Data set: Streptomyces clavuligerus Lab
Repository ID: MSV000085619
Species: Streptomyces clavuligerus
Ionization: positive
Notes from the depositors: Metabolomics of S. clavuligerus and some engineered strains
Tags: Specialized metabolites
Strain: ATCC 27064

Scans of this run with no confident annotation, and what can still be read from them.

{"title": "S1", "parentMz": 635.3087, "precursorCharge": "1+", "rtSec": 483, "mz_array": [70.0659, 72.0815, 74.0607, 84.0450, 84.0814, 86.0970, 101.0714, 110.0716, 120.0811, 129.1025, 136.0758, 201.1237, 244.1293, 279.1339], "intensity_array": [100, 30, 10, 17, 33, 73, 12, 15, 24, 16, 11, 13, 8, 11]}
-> By mass alone: 129.1025 C6H13N2O+, 120.0811 C8H10N+, 86.0970 C5H12N+, 84.0814 C5H10N+, 84.0450 C4H6NO+. Possible markers: 120.0811 (phenylalanine immonium), 86.0970 (leucine or isoleucine immonium), 84.0814 (lysine or pipecolate immonium). No confident formula. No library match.

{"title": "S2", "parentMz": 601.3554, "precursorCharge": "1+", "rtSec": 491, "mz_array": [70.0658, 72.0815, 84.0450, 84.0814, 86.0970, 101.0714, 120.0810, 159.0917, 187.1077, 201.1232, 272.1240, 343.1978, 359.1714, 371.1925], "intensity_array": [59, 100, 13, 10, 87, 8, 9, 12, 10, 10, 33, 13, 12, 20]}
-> By mass alone: 159.0917 C10H11N2+, 120.0810 C8H10N+, 86.0970 C5H12N+, 84.0814 C5H10N+, 84.0450 C4H6NO+. Possible markers: 86.0970 (leucine or isoleucine immonium). No confident formula. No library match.

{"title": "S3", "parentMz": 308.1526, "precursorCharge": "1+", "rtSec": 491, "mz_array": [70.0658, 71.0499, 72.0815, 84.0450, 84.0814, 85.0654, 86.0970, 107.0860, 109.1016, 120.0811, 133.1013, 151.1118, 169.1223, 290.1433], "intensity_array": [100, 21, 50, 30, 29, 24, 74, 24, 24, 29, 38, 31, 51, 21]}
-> Mass differences fit H2O to 290.1433. By mass alone: 169.1223 C10H17O2+, 151.1118 C10H15O+, 133.1013 C10H13+, 86.0970 C5H12N+, 84.0450 C4H6NO+. Possible markers: 86.0970 (leucine or isoleucine immonium), 84.0450 (glutamate or glutamine fragment). No confident formula. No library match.

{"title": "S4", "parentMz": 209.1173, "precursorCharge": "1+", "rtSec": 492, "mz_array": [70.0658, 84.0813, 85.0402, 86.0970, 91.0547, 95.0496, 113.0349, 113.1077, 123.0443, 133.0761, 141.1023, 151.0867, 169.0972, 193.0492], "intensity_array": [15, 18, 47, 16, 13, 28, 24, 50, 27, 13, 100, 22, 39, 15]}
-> By mass alone: 169.0972 C8H13N2O2+, 141.1023 C7H13N2O+, 123.0443 C7H7O2+, 113.1077 C6H13N2+, 95.0496 C6H7O+. No confident formula. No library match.

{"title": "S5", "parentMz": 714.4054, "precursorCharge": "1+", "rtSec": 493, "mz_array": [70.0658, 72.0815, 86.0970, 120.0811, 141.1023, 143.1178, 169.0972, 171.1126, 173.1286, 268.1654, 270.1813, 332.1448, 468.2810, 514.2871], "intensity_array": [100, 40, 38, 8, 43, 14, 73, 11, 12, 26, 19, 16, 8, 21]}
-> By mass alone: 173.1286 C8H17N2O2+, 169.0972 C8H13N2O2+, 143.1178 C7H15N2O+, 141.1023 C7H13N2O+, 86.0970 C5H12N+. Possible markers: 86.0970 (leucine or isoleucine immonium). No confident formula. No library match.

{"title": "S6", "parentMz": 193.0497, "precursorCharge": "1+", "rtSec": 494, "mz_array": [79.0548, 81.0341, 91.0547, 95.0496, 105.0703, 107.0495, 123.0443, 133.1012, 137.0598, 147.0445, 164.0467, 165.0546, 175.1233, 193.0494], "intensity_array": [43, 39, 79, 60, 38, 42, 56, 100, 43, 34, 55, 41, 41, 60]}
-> Mass differences fit CO to 165.0546, CH2O2 to 147.0445, C3H2O3 to 107.0495. Assigned ions: 123.0443 C7H7O2+, 95.0496 C6H7O+, 91.0547 C7H7+. The ion is C10H9O4+. Confidence 1.00.

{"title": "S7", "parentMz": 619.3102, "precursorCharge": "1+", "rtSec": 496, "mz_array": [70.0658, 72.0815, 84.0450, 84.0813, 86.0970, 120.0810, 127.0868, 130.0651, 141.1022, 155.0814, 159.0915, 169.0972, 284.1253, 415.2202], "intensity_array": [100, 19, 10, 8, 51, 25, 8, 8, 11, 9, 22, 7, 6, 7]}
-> By mass alone: 159.0915 C10H11N2+, 141.1022 C7H13N2O+, 120.0810 C8H10N+, 86.0970 C5H12N+, 84.0450 C4H6NO+. Possible markers: 159.0915 (tryptophan immonium), 120.0810 (phenylalanine immonium), 86.0970 (leucine or isoleucine immonium). No confident formula. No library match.

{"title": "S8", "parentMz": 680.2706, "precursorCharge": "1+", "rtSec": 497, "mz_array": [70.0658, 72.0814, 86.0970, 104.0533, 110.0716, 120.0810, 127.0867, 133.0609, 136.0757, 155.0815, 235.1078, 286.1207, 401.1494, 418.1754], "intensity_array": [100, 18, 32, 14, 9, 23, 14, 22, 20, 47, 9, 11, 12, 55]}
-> By mass alone: 155.0815 C7H11N2O2+, 136.0757 C8H10NO+, 120.0810 C8H10N+, 86.0970 C5H12N+, 72.0814 C4H10N+. Possible markers: 136.0757 (tyrosine immonium), 120.0810 (phenylalanine immonium), 86.0970 (leucine or isoleucine immonium). No confident formula. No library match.
